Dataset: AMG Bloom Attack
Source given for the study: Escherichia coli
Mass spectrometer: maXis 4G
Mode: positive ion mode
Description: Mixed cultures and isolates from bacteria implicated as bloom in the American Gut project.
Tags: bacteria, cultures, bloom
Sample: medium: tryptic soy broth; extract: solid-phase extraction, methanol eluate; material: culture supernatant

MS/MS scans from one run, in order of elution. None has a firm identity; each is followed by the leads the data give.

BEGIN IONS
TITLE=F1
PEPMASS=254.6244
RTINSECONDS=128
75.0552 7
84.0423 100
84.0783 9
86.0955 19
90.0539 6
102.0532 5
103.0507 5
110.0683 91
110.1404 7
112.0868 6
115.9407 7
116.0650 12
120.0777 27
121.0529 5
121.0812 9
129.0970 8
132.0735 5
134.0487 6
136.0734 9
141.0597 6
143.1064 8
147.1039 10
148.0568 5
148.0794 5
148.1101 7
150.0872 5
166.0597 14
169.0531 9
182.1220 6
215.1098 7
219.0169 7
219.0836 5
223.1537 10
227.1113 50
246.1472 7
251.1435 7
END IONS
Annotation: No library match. No formula scored well.

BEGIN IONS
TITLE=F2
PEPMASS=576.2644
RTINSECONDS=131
84.0389 6
98.0540 4
101.0641 7
110.0642 35
120.0730 6
155.0832 27
162.0921 4
166.0502 5 C8H8NO3+
181.0862 4
207.1108 7
217.1054 36
218.1093 5
226.1043 6
235.1042 23
237.1117 5
245.1134 8
248.0976 4
249.0842 8
259.1189 6
266.1083 29
267.1119 5
288.1713 4
314.1512 100
315.1518 17
331.1404 9
363.1541 18
405.6982 7
419.6924 32
420.1954 16
420.6972 4
428.1863 11
468.2159 13
468.7200 6
500.2039 5 C23H31N3NaO8+ (C2H8N2O lost)
573.2768 9
576.2628 45 C25H39N5NaO9+ (precursor)
END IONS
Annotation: Tentative composition C25H39N5NaO9+. This ion alone may not settle the call. Confidence 0.85.

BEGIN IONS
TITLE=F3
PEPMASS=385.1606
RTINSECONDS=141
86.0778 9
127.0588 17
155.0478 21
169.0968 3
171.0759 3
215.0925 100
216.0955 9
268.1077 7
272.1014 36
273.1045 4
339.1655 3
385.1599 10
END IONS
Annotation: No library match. Candidate ion formulas, none certain: C18H29N2O3S2+ (score 0.08, explains 89%).

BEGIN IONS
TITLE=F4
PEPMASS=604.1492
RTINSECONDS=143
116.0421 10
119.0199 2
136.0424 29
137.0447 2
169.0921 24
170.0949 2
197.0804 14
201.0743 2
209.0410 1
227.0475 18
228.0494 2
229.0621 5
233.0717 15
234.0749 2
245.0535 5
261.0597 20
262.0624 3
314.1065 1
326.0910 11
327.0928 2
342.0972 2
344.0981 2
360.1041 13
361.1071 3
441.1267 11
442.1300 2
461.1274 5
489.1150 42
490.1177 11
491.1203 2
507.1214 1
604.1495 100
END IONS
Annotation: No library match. Candidate ion formulas, none certain: C28H30NO12S+ (score 0.18, explains 95%).

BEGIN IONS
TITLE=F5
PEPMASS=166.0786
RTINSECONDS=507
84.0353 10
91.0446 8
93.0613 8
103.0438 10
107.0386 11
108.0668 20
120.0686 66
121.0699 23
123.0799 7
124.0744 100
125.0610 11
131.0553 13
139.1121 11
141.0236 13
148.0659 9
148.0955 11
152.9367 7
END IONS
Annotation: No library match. No formula scored well.
